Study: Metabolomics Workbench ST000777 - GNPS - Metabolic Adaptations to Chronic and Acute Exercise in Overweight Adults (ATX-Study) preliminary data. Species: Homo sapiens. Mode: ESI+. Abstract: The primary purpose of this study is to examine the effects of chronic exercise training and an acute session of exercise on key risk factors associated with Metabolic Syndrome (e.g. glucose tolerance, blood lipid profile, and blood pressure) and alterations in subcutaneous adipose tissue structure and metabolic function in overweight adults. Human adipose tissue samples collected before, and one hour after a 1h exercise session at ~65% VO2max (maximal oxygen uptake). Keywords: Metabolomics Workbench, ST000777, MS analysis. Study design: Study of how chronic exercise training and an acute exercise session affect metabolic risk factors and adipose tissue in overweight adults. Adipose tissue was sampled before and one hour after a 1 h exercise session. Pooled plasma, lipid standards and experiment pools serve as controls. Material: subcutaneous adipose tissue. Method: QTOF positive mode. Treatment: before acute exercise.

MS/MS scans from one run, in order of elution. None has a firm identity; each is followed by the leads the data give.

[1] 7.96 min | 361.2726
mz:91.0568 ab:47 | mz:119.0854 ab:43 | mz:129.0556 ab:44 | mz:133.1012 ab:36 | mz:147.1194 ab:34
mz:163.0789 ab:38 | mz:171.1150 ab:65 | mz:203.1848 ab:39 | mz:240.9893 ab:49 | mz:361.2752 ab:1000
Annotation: Composition C23H37O3+; not identified further. May be an in-source fragment.

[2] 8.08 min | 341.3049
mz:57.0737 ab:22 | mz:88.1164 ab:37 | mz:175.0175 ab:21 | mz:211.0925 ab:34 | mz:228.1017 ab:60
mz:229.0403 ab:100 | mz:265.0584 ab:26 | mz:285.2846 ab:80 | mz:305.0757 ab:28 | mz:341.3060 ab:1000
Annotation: No confident formula. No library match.

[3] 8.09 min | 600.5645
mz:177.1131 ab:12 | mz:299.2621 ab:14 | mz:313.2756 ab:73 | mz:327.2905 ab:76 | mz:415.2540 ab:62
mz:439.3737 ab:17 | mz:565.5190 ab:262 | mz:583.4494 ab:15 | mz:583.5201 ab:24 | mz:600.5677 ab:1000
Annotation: Tentative composition C38H75NNaO2+. This ion alone may not settle the call.

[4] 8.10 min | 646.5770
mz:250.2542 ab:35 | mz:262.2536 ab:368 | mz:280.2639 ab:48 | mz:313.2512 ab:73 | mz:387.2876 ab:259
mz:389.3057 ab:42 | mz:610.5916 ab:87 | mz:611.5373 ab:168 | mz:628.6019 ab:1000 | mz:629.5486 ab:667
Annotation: Composition C41H76NO4+; not identified further.

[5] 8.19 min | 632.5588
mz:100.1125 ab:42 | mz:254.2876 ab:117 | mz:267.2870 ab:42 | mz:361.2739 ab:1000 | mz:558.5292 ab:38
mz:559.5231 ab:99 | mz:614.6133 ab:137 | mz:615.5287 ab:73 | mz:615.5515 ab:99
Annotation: Ranked ion formulas (unconfirmed): C40H74NO4+ (37% of fragment height). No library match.

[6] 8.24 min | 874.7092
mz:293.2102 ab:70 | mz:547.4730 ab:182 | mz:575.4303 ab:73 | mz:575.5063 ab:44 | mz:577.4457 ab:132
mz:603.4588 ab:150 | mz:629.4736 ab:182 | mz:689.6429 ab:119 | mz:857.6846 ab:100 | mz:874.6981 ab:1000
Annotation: Composition C53H96NO8+; not identified further. (p = 0.98).
Peak formulas, by exact mass: 857.6846 C53H93O8+; 689.6429 C45H85O4+; 603.4588 C37H63O6+; 577.4457 C35H61O6+; 575.5063 C37H67O4+; 575.4303 C35H59O6+; 547.4730 C35H63O4+; 293.2102 C18H29O3+

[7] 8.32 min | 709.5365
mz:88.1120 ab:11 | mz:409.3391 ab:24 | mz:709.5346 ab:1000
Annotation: Composition C43H74NaO6+; not identified further. This ion alone may not settle the call.

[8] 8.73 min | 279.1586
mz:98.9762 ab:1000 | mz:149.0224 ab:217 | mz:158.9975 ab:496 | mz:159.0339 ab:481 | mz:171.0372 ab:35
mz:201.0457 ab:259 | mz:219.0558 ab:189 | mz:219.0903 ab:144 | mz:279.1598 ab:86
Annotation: Probably not a sample metabolite as such: calcium adduct ion, CaC10H27N2O4+. (p = 0.73)
